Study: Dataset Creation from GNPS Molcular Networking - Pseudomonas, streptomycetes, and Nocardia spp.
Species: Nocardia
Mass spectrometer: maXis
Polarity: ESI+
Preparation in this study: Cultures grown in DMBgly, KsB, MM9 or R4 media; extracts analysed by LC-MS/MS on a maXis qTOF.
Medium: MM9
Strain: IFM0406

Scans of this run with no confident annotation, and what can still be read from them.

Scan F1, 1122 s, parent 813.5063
85.064(184) <C5H9O+>
109.065(200) <C7H9O+>
125.096(999) <C8H13O+>
143.107(336) <C8H15O2+>
204.087(731)
217.122(233) <C14H17O2+>
223.170(305) <C14H23O2+>
235.133(419) <C14H19O3+>
239.129(194) <C13H19O4+>
249.149(175) <C15H21O3+>
253.143(667) <C14H21O4+>
254.147(186)
314.123(208)
374.053(214)
387.216(245) <C23H31O5+>
405.226(263) <C23H33O6+>
423.239(350) <C23H35O7+>
424.306(381)
469.258(179)
487.269(211)
505.281(181) <C28H41O8+>
599.356(184)
Interpretation: C43H73O14+; most likely C43H72O14 as [M+H]+. No structure assigned.

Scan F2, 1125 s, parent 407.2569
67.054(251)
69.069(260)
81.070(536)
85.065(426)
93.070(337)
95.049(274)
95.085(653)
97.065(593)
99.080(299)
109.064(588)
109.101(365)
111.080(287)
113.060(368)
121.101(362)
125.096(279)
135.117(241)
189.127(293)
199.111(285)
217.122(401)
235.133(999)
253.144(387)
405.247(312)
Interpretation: Low-mass fragments fit 135.117 C10H15+, 121.101 C9H13+, 109.101 C8H13+, 95.085 C7H11+, 93.070 C7H9+, 81.070 C6H9+, 69.069 C5H9+. Tentative formulas, best first: C22H35N2O5+ (score 0.18, explains 96%). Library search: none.

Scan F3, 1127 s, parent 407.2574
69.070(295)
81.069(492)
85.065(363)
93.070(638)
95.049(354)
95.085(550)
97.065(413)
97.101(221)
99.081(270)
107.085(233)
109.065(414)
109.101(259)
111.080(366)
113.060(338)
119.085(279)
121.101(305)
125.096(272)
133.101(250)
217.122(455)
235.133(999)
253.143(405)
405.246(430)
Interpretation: Low-mass fragments fit 121.101 C9H13+, 119.085 C9H11+, 109.101 C8H13+, 109.065 C7H9O+, 107.085 C8H11+, 97.101 C7H13+, 95.085 C7H11+, 93.070 C7H9+, 81.069 C6H9+, 69.070 C5H9+. Tentative formulas, best first: C22H35N2O5+ (score 0.25, explains 95%). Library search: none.

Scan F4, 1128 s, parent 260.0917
67.054(198) <C5H7+>
70.065(131) <C4H8N+>
71.049(354) <C4H7O+>
83.086(131) <C6H11+>
84.009(214)
86.097(156) <C5H12N+>
107.085(267) <C8H11+>
109.102(153) <C8H13+>
149.096(148) <C10H13O+>
173.071(238)
174.075(88)
183.035(109)
200.071(238) <C12H10NO2+>
200.108(90)
201.068(107)
202.087(999) <C12H12NO2+>
203.090(90)
213.064(127)
217.134(320)
218.137(108)
219.076(370)
260.091(156) <C12H15NNaO4+ precursor>
Interpretation: Tentative composition C12H15NNaO4+.
Chance of each structure for C12H15NO4 [M+Na]+: 10% CC(=O)C1=C(C)NC(C)=C(C(C)=O)C1C(=O)O; 4% N-Acetyl-O-methyltyrosine, COc1ccc(CC(NC(C)=O)C(=O)O)cc1; 86% none of these

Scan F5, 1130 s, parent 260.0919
67.053(99)
70.065(60) <C4H8N+>
71.049(249) <C4H7O+>
87.079(42)
97.101(44) <C7H13+>
105.069(40) <C8H9+>
107.086(130) <C8H11+>
121.029(41) <C7H5O2+>
123.118(43) <C9H15+>
149.097(108) <C10H13O+>
173.071(88)
183.035(79)
198.055(48)
200.072(148) <C12H10NO2+>
201.067(46)
202.086(999) <C12H12NO2+>
203.091(54)
213.112(64)
215.116(56)
217.134(149)
218.138(51)
219.077(88)
Interpretation: Tentative composition C12H15NNaO4+.

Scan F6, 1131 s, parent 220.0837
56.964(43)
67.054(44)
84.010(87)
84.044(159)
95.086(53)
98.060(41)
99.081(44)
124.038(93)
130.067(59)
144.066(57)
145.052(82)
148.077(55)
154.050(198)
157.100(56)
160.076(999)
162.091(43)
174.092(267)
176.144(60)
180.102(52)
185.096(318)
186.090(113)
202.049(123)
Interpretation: Low-mass fragments fit 144.066 C6H10NO3+, 84.044 C4H6NO+. Often a marker: 84.044 (glutamate or glutamine fragment); isomers are possible. Formula: undetermined. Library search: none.

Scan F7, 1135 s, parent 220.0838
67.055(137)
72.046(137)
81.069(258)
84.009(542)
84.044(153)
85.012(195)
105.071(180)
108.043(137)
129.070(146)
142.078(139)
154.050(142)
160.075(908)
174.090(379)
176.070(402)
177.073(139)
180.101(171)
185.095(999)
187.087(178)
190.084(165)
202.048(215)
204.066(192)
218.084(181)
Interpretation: Low-mass fragments fit 129.070 C10H9+, 84.009 C3H2NO2+, 81.069 C6H9+, 67.055 C5H7+. Formula: undetermined. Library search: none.

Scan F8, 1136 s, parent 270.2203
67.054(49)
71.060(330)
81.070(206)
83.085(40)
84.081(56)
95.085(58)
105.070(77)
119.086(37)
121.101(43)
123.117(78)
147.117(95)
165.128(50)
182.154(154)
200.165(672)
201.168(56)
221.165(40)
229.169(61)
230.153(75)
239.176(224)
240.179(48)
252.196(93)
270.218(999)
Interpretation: Losses from the precursor: CH5N to 239.176. Low-mass fragments fit 147.117 C11H15+, 123.117 C9H15+, 121.101 C9H13+, 119.086 C9H11+, 105.070 C8H9+, 95.085 C7H11+, 84.081 C5H10N+, 83.085 C6H11+, 81.070 C6H9+, 67.054 C5H7+. Tentative formulas, best first: C14H28N3O2+ (score 0.19, explains 80%). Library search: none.

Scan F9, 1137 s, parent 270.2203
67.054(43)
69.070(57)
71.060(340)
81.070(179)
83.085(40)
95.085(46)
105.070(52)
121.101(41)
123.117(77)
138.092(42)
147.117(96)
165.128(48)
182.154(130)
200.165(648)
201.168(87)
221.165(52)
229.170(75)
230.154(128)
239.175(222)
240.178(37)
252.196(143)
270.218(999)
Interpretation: Losses from the precursor: CH5N to 239.175. Low-mass fragments fit 147.117 C11H15+, 123.117 C9H15+, 121.101 C9H13+, 105.070 C8H9+, 95.085 C7H11+, 83.085 C6H11+, 81.070 C6H9+, 69.070 C5H9+, 67.054 C5H7+. Tentative formulas, best first: C14H28N3O2+ (score 0.15, explains 80%). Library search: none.

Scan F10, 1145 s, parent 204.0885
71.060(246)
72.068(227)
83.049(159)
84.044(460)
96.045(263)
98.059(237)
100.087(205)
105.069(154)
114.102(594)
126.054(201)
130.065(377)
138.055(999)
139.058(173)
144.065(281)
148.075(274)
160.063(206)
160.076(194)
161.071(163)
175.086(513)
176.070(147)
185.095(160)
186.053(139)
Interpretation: [M+H-H2O]+ of C8H15NO6; a weak lead is N-acetylglucosamine, CC(=O)NC1C(O)OC(CO)C(O)C1O or something close to it.

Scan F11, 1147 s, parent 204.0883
69.034(61) <C4H5O+>
70.065(73) <C4H8N+>
72.068(56)
80.049(54) <C5H6N+>
81.033(90) <C5H5O+>
84.044(659) <C4H6NO+>
96.045(687) <C5H6NO+>
97.029(183) <C5H5O2+>
97.047(51)
98.060(176) <C5H8NO+>
99.044(103) <C5H7O2+>
101.095(49) <C6H13O+>
109.028(128) <C6H5O2+>
114.103(90)
126.055(477) <C6H8NO2+>
127.038(46) <C6H7O3+>
127.059(54)
130.065(76)
138.055(999) <C7H8NO2+>
139.058(53)
144.066(388) <C6H10NO3+>
185.095(50)
Interpretation: [M+H-H2O]+ of C8H15NO6; probably N-acetylglucosamine, CC(=O)NC1C(O)OC(CO)C(O)C1O or a near isomer.
Chance of each structure: 14% N-acetylglucosamine, CC(=O)NC1C(O)OC(CO)C(O)C1O as [M+H-H2O]+; 12% N-Acetyl-D-Mannosamine, CC(=O)NC(C=O)C(O)C(O)C(O)CO as [M+H-H2O]+; 10% CC(=O)NC1C2OCC(O2)C(O)C1O as [M+H]+; 4% CC(=O)NC1C(O)C(O)OC(CO)C1O as [M+H-H2O]+; 60% none of these

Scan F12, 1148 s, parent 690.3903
111.044(117) <C6H7O2+>
121.028(517) <C7H5O2+>
200.128(94) <C10H18NO3+>
204.087(150) <C8H14NO5+>
205.159(95) <C14H21O+>
240.124(128) <C12H18NO4+>
267.086(838) <C13H15O6+>
268.090(144)
339.232(94) <C23H31O2+>
356.259(128) <C23H34NO2+>
360.290(141) <C23H38NO2+>
374.269(477) <C23H36NO3+>
375.272(119)
388.285(265) <C24H38NO3+>
389.288(88)
392.279(138) <C23H38NO4+>
406.295(999) <C24H40NO4+>
407.299(299)
424.306(787) <C24H42NO5+>
425.309(212)
516.331(111) <C30H46NO6+>
690.385(106) <C37H56NO11+ precursor>
Interpretation: C37H56NO11+; most likely C37H55NO11 as [M+H]+. No structure assigned.

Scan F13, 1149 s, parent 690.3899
111.044(124) <C6H7O2+>
121.028(628) <C7H5O2+>
129.054(103) <C6H9O3+>
200.128(87) <C10H18NO3+>
204.087(128) <C8H14NO5+>
240.123(132) <C12H18NO4+>
267.086(816) <C13H15O6+>
268.090(122)
339.232(92) <C23H31O2+>
356.258(132) <C23H34NO2+>
360.290(152) <C23H38NO2+>
374.269(449) <C23H36NO3+>
375.272(109)
388.285(274) <C24H38NO3+>
392.279(137) <C23H38NO4+>
406.295(999) <C24H40NO4+>
407.298(283)
424.306(777) <C24H42NO5+>
425.309(219)
498.321(96) <C30H44NO5+>
516.332(117) <C30H46NO6+>
690.385(115) <C37H56NO11+ precursor>
Interpretation: C37H56NO11+; most likely C37H55NO11 as [M+H]+. No structure assigned.

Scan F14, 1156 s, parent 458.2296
74.024(337) <C2H4NO2+>
100.039(141) <C4H6NO2+>
121.028(103) <C7H5O2+>
126.055(360) <C6H8NO2+>
138.055(724) <C7H8NO2+>
144.066(162) <C6H10NO3+>
168.066(263) <C8H10NO3+>
186.076(447)
204.087(999)
205.090(120)
226.069(175)
241.155(110) <C12H21N2O3+>
259.166(106) <C12H23N2O4+>
267.087(100) <C13H15O6+>
313.214(117) <C16H29N2O4+>
333.229(137) <C18H29N4O2+>
350.255(162)
357.239(180) <C16H31N5O4+•>
370.272(110)
397.235(127) <C18H31N5O5+•>
414.262(155)
446.288(144)
Interpretation: Tentative composition C19H32N5O8+.

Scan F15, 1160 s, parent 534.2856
72.081(33)
120.081(121) <C8H10N+>
122.060(100) <C7H8NO+>
140.071(132) <C7H10NO2+>
158.081(51) <C7H12NO3+>
182.081(49) <C9H12NO3+>
190.123(91) <C12H16NO+>
200.092(154) <C9H14NO4+>
218.102(925) <C9H16NO5+>
219.106(92)
228.087(763) <C10H14NO5+>
229.090(83)
299.160(298) <C14H23N2O5+>
300.164(47)
317.171(52) <C14H25N2O6+>
417.202(999) <C22H29N2O6+>
418.206(246)
419.208(39)
435.213(495) <C22H31N2O7+>
436.216(137)
Interpretation: [M+H]+ of C27H39N3O8; a weak lead is CC(=O)OC1CCN(C(=O)C(N)C(C)C)C1C(CC(=O)O)OC(=O)C(Cc1ccccc1)NC(=O)C(C)C or something close to it. Class: Peptidomimetics.
Chance of each structure for C27H39N3O8 [M+H]+: 40% CC(=O)OC1CCN(C(=O)C(N)C(C)C)C1C(CC(=O)O)OC(=O)C(Cc1ccccc1)NC(=O)C(C)C; 60% none of these
